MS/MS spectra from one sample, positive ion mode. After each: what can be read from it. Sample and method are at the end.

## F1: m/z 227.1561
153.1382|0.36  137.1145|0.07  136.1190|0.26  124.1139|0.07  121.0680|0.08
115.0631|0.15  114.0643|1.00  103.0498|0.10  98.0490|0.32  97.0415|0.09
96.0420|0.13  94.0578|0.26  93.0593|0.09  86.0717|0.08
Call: Fragments with one fitting formula: 124.1139 C8H14N+. Retention time: 6.4 min.

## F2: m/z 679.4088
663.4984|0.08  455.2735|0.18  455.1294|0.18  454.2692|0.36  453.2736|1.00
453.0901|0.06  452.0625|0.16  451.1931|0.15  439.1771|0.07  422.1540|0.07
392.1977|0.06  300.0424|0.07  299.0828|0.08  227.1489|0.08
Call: No confident match or formula. Retention time: 6.5 min.

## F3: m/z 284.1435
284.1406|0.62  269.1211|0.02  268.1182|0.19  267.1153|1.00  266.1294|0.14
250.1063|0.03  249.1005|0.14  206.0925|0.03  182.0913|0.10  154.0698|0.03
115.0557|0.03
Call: Mass differences fit NH3 to 267.1153. Formula candidates: C16H18N3O2+ 0.66; C13H22N3O2S+ 0.29. If right, neutral C16H17N3O2, [M+H]+. Under C16H18N3O2+: fragment formulas: 267.1153 C16H15N2O2+, 266.1294 C16H16N3O+, 249.1005 C16H13N2O+, 182.0913 C8H12N3O2+. Retention time: 6.5 min.

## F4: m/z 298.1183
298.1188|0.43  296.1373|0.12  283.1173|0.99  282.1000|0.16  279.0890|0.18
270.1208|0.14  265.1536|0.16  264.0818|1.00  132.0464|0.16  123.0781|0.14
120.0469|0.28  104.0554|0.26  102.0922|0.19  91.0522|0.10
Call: Tentative composition C16H16N3O3+. A better scan would help confirm this. Much of the strong signal is not assigned to this ion. Retention time: 6.6 min.

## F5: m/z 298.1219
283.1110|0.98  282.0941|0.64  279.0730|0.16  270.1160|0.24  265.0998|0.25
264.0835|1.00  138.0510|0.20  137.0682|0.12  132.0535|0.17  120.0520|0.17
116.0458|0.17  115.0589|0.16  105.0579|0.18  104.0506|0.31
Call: Tentative composition C16H16N3O3+. A better scan would help confirm this. Much of the strong signal is not assigned to this ion. Retention time: 6.6 min.

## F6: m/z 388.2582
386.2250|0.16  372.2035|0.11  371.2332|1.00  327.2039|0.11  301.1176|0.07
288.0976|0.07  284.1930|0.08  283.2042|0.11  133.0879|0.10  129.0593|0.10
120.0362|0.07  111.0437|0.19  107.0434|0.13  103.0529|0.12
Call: Mass differences fit NH3 to 371.2332. Formula candidates: C22H34N3O3+ 0.45; C20H35N3NaO3+ 0.10. Retention time: 6.7 min.

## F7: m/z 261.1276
261.1238|0.28 [C14H17N2O3+ (precursor)]  136.0773|0.10 [C8H10NO+]  121.0838|0.13  120.0826|1.00 [C8H10N+]  119.0494|0.09 [C8H7O+]
118.0669|0.03  114.0490|0.06  107.0503|0.63 [C7H7O+]  105.0654|0.04 [C3H9N2O2+]  104.0589|0.14
103.0546|0.74 [C8H7+]  98.0492|0.04  96.0464|0.04 [C5H6NO+]  91.0532|0.21 [C7H7+]
Call: Likely formula C14H16N2O3 ([M+H]+, ion C14H17N2O3+). (p = 0.76). Retention time: 6.7 min.

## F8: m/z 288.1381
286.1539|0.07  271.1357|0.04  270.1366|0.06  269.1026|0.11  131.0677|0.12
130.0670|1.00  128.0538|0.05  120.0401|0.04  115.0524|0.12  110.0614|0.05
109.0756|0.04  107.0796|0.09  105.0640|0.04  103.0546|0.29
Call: Formula candidates: C12H22N3O3S+ 0.12. Retention time: 6.8 min.

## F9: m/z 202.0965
160.0816|0.10  144.0729|0.04  143.0743|0.31  142.0663|0.12 [C10H8N+ (CH4N2O lost)]  132.0850|0.08
131.0698|0.13  130.0676|0.44  118.0634|0.05  117.0574|0.36  116.0628|0.16
115.0557|1.00 [C9H7+ (C2H5N3O lost)]  105.0714|0.03  104.0476|0.03  103.0523|0.07
Call: Tentative composition C11H12N3O+. The call may need more than this one scan. (p = 0.71). Retention time: 6.9 min.

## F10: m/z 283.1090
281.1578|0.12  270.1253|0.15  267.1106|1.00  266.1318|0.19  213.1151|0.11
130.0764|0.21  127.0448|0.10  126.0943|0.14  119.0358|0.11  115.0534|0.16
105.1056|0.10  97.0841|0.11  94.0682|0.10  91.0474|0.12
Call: Tentative composition C16H15N2O3+. A better scan would help confirm this. Retention time: 6.9 min.

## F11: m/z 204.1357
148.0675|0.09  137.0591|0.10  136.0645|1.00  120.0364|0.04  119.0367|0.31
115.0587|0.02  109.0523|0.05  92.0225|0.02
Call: Formula candidates: C8H18N3O3+ 0.15. Retention time: 7.0 min.

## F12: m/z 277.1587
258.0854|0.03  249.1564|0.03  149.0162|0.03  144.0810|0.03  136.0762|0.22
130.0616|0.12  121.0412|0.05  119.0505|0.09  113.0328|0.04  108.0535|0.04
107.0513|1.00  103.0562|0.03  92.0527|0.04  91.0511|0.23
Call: Composition C15H21N2O3+; not identified further. A better scan would help confirm this. Much of the strong signal is not assigned to this ion. Retention time: 7.1 min.

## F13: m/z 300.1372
300.1352|0.26 [C16H18N3O3+ (precursor)]  284.1120|0.11  283.1096|1.00 [C16H15N2O3+ (NH3 lost)]  282.1264|0.59 [C16H16N3O2+ (H2O lost)]  265.0969|0.04
264.0899|0.10  254.1257|0.03  139.0894|0.03  132.0429|0.04 [C8H6NO+]  130.0657|0.14 [C9H8N+]
128.0546|0.03  104.0465|0.05  103.0537|0.03
Call: Likely formula C16H17N3O3 ([M+H]+, ion C16H18N3O3+). A better scan would help confirm this. (p = 0.75). Retention time: 7.1 min.
Ranked candidates for C16H17N3O3 [M+H]+: O=C1C2CC3(O)c4ccccc4NC3N2C(=O)C2CCCN12 0.18; O=C1NC(CC23OC2Nc2ccccc23)C(=O)N2CCCC12 (in silico) 0.05; CC12CCC(=O)N1C(Cc1c[nH]c3ccccc13)C(=O)N2O 0.03; other 0.74

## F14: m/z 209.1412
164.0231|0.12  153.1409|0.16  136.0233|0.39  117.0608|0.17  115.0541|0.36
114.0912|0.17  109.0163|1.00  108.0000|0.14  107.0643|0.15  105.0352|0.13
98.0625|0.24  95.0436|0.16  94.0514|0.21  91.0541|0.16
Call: No confident match or formula. Retention time: 7.1 min.

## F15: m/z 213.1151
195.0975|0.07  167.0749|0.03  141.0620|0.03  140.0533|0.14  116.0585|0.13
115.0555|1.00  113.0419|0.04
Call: Formula candidates: C12H13N4+ 0.15. Retention time: 7.2 min.

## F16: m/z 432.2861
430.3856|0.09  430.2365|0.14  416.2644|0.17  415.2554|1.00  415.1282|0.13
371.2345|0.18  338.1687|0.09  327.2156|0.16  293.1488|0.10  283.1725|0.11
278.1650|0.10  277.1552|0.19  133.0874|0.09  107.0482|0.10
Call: Mass differences fit NH3 to 415.2554. Retention time: 7.2 min.

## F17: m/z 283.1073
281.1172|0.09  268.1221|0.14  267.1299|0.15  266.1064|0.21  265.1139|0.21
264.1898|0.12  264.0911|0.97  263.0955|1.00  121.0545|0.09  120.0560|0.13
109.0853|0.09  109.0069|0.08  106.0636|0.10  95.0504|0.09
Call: Tentative composition C16H15N2O3+. This ion alone may not settle the call. Retention time: 7.4 min.

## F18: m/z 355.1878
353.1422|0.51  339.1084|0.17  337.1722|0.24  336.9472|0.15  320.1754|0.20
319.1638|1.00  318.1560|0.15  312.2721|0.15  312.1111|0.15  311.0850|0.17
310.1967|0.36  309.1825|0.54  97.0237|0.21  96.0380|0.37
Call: Mass differences fit 2 H2O to 319.1638, CH2O2 to 309.1825. Retention time: 7.5 min.

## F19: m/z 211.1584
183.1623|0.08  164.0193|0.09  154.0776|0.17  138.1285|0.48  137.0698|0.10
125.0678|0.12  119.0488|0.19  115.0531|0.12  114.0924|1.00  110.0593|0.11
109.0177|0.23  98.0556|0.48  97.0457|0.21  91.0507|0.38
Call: Fragments with one fitting formula: 138.1285 C9H16N+. Retention time: 7.5 min.

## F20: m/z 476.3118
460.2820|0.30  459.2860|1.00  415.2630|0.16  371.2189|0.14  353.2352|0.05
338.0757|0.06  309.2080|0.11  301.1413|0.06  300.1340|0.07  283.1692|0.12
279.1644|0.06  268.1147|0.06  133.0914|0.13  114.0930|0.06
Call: Mass differences fit NH3 to 459.2860. Formula candidates: C30H39FN3O+ 0.15. Retention time: 7.6 min.

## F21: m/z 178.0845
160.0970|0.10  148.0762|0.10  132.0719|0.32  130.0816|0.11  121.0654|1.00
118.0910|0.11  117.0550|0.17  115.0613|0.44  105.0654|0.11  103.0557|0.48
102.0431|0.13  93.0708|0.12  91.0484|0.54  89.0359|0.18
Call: Mass differences fit CH4S to 130.0816. Fragments with one fitting formula: 93.0708 C7H9+. Retention time: 7.6 min.

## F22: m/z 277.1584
277.1565|0.44 [C15H21N2O3+ (precursor)]  275.1680|0.03  136.0793|0.17  121.0626|0.03  119.0496|0.11 [C8H7O+]
118.0649|0.05 [C8H8N+]  114.0428|0.11  113.0349|0.05 [C4H5N2O2+]  108.0596|0.05  107.0510|1.00 [C7H7O+]
105.0648|0.05 [C3H9N2O2+]  103.0545|0.06 [C8H7+]  95.0465|0.04  91.0517|0.11 [C2H7N2O2+]
Call: [M+H]+ of C15H20N2O3; probably Cyclo(Tyr-Leu), CC(C)CC1NC(=O)C(Cc2ccc(O)cc2)NC1=O or a near isomer. (p = 0.77). Retention time: 7.7 min.
Ranked candidates for C15H20N2O3 [M+H]+: Cyclo(Tyr-Leu), CC(C)CC1NC(=O)C(Cc2ccc(O)cc2)NC1=O 0.77; CCC(C)C1NC(=O)C(Cc2ccc(O)cc2)NC1=O 0.14; other 0.09

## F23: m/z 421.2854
212.1590|0.10  211.1576|0.90  183.1571|0.11  166.1291|0.10  155.1588|0.09
155.0847|0.03  154.0790|0.22  139.1349|0.04  138.1304|0.56  127.0881|0.12 [C6H11N2O+]
115.0932|0.06  114.0927|1.00 [C6H12NO+]  110.0613|0.08 [C6H8NO+]  98.0580|0.11
Call: Tentative composition C22H37N4O4+. (p = 0.65). Retention time: 7.9 min.
Ranked candidates for C11H18N2O2 [2M+H]+: Cyclo(proline-leucine), CC(C)CC1NC(=O)C2CCCN2C1=O 0.30; other 0.70

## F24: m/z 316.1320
314.1409|0.08  300.1331|0.13  299.1205|0.19  298.1216|0.55 [C16H16N3O3+ (H2O lost)]  288.1384|0.31
282.1458|0.06  271.1180|0.15  270.1216|0.34 [C15H16N3O2+ (CH2O2 lost)]  146.0658|0.07  132.0472|0.14
126.0695|0.07  125.0725|1.00 [C6H9N2O+]  120.0535|0.09  118.0685|0.08
Call: Likely formula C16H17N3O4 ([M+H]+, ion C16H18N3O4+). (p = 0.82). Retention time: 7.9 min.
Ranked candidates for C16H17N3O4 [M+H]+: Asperochramide D, O=C1NC(CC2(O)C(=O)Nc3ccccc32)C(=O)N2CCCC12 0.18; Maremycin D2, C=C1NC(=O)C(C(C)C2(O)C(=O)N(C)c3ccccc32)NC1=O 0.16; other 0.66

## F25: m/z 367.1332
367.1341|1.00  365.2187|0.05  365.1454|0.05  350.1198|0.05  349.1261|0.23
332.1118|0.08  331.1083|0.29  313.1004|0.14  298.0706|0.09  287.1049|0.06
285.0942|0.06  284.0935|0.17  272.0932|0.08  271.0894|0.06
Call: Mass differences fit 2 H2O to 331.1083, 3 H2O to 313.1004. Formula candidates: C17H23N2O5S+ 0.36. Retention time: 8.2 min.

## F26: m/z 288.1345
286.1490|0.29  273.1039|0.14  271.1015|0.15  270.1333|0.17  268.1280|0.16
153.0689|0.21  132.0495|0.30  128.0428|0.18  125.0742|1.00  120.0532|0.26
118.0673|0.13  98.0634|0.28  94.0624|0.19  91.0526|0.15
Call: Tentative composition C15H18N3O3+. A better scan would help confirm this. Much of the strong signal is not assigned to this ion. Retention time: 8.2 min.

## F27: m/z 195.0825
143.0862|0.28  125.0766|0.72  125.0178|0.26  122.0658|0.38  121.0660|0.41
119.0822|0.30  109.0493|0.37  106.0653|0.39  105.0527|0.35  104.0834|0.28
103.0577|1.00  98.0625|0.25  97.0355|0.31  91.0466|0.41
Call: Unknown. Retention time: 8.4 min.

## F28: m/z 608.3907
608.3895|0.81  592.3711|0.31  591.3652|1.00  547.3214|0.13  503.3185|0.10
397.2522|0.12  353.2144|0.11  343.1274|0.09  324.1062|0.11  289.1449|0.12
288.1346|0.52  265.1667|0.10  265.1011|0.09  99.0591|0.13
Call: Mass differences fit NH3 to 591.3652. Formula candidates: C32H54N3O8+ 0.31. Retention time: 8.6 min.

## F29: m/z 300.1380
300.1345|0.92 [C16H18N3O3+ (precursor)]  284.1391|0.11  283.1237|0.18  282.1244|1.00 [C16H16N3O2+ (H2O lost)]  272.1387|0.04 [C15H18N3O2+ (CO lost)]
268.1146|0.06  267.1127|0.31  132.0516|0.08  130.0688|0.31  128.0493|0.04 [C9H6N+]
120.0725|0.03  104.0516|0.06  103.0543|0.03  91.0518|0.05 [C2H7N2O2+]
Call: Likely formula C16H17N3O3 ([M+H]+, ion C16H18N3O3+). (p = 0.83). Retention time: 8.6 min.
Ranked candidates for C16H17N3O3 [M+H]+: O=C1C2CC3(O)c4ccccc4NC3N2C(=O)C2CCCN12 0.22; O=C1NC(CC23OC2Nc2ccccc23)C(=O)N2CCCC12 (in silico) 0.06; CC12CCC(=O)N1C(Cc1c[nH]c3ccccc13)C(=O)N2O 0.04; other 0.68

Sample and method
Sample origin: Micromonospora aurantiaca
MS platform: micrOTOF-Q II
Preparation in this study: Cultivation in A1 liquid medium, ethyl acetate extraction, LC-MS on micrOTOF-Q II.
Material: culture extract
Extract: ethyl acetate
Medium: A1 liquid medium
Dataset: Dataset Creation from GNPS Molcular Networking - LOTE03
